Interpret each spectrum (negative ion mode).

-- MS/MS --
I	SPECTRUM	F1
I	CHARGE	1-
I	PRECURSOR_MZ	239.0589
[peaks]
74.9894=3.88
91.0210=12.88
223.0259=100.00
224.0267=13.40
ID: Formula candidates: C8H15O6S- 0.66; C9H11N4O2S- 0.09. The first would be C8H16O6S as [M-H]-. Under C8H15O6S-: main product ions: 223.0259 C7H11O6S-, 91.0210 C3H7OS-.

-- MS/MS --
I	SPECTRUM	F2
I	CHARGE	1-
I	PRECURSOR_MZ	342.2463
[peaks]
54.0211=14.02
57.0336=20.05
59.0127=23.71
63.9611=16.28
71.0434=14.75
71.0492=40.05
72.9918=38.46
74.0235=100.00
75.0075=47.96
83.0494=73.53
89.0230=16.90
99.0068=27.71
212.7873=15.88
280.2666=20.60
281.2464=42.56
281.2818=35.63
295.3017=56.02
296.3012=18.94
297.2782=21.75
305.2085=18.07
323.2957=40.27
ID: Small ions: 89.0230 C3H5O3-, 75.0075 C2H3O3-, 74.0235 C2H4NO2-, 72.9918 C2HO3-, 59.0127 C2H3O2-, 57.0336 C3H5O-. Often a marker: 89.0230 (lactate), 74.0235 (glycinate); isomers are possible.

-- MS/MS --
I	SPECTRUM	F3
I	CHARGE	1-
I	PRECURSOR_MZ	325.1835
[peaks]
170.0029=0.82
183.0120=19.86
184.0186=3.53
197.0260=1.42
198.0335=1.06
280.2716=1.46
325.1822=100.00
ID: Tentative composition C18H29O3S-. The call may need more than this one scan.

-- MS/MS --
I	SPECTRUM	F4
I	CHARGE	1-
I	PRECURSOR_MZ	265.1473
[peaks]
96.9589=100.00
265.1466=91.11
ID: Likely Dodecyl sulfate, CCCCCCCCCCCCOS(=O)(=O)O or a close isomer (C12H26O4S, [M-H]-). Likely class: Organic sulfuric acids and derivatives.
Candidates for C12H26O4S [M-H]-, with the chance of each: Dodecyl sulfate, CCCCCCCCCCCCOS(=O)(=O)O: 0.89; none of these: 0.11
Peaks: 265.1466 C12H25O4S- (precursor); 96.9589 HO4S-

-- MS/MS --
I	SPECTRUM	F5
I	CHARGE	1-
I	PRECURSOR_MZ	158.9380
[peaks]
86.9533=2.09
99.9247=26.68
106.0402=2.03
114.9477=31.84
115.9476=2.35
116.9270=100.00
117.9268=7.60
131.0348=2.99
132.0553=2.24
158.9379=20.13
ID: Likely inorganic or metal-containing ion.

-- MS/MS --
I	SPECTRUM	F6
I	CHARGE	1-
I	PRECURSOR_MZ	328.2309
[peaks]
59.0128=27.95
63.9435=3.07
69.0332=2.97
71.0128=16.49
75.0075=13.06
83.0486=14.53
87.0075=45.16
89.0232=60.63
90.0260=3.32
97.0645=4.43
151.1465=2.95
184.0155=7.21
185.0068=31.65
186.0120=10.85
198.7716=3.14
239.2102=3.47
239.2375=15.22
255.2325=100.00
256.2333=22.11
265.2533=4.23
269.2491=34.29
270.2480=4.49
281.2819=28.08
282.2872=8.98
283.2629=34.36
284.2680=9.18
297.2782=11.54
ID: Small ions: 89.0232 C3H5O3-, 87.0075 C3H3O3-, 75.0075 C2H3O3-, 71.0128 C3H3O2-, 59.0128 C2H3O2-. Often a marker: 89.0232 (lactate); isomers are possible.

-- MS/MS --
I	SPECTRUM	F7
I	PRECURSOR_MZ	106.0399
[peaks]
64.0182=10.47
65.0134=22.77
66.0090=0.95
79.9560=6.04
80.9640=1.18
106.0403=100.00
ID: Likely formula C5H5N3 ([M-H]-, ion C5H4N3-). A better scan would help confirm this.
Peaks: 106.0403 C5H4N3- (precursor); 65.0134 C3HN2- loss of C2H3N; 64.0182 C4H2N- loss of CH2N2

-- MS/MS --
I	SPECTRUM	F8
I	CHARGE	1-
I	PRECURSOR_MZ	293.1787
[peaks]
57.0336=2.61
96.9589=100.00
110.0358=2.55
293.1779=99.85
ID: Likely formula C14H30O4S ([M-H]-, ion C14H29O4S-). Likely class: Organic sulfuric acids and derivatives. A better scan would help confirm this.
Candidates for C14H30O4S [M-H]-, with the chance of each: Myristyl sulfate, CCCCCCCCCCCCCCOS(=O)(=O)O: 0.30; sodium-tetradecyl-sulfate, CCCCC(CC)CCC(CC(C)C)OS(=O)(=O)O: 0.16; none of these: 0.54
Peaks: 293.1779 C14H29O4S- (precursor); 96.9589 HO4S-

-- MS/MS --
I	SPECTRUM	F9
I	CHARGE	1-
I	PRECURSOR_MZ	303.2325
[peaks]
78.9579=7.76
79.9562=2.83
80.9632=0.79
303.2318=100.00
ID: Tentative composition C20H31O2-.

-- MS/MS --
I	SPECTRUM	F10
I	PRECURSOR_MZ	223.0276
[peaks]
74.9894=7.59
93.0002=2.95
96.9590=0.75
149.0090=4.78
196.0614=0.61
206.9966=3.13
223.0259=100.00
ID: Formula candidates: C8H7N4O2S- 0.13.

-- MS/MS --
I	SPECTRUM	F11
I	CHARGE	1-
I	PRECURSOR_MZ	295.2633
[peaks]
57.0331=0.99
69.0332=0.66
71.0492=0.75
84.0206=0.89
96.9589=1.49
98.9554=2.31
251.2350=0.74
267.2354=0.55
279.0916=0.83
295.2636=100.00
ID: Tentative composition C19H35O2-.

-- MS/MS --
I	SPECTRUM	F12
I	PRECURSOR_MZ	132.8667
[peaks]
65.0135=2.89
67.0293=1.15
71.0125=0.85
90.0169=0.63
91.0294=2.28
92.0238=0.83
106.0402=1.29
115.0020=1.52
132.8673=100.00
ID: No annotation.

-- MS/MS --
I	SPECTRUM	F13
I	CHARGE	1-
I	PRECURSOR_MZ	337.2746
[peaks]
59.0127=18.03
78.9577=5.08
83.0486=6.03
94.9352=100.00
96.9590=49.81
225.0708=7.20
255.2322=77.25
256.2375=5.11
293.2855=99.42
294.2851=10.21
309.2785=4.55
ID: Tentative composition C21H37O3-.

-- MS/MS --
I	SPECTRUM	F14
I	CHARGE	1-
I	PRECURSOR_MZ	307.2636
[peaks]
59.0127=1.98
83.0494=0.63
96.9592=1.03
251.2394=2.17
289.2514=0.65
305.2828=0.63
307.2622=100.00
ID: Ion formula C20H35O2-; adduct and structure open.

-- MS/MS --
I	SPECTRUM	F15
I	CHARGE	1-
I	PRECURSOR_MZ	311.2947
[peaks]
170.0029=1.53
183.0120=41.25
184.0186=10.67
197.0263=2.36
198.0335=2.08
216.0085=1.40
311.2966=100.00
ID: Tentative composition C20H39O2-.

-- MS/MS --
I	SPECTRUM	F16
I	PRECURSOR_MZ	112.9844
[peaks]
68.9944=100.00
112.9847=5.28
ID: [M-H]- of C2HF3O2, probably Trifluoroacetic acid, O=C(O)C(F)(F)F. Likely class: Carboxylic acids and derivatives.
Candidates for C2HF3O2 [M-H]-, with the chance of each: Trifluoroacetic acid, O=C(O)C(F)(F)F: 0.81; none of these: 0.19
Peaks: 112.9847 C2F3O2- (precursor); 68.9944 CF3- loss of CO2

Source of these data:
Species named by the depositors: Rattus norvegicus
MS platform: Thermo Q Exactive HF-X Orbitrap
Method: negative ion mode, reversed phase HSS T3
Sample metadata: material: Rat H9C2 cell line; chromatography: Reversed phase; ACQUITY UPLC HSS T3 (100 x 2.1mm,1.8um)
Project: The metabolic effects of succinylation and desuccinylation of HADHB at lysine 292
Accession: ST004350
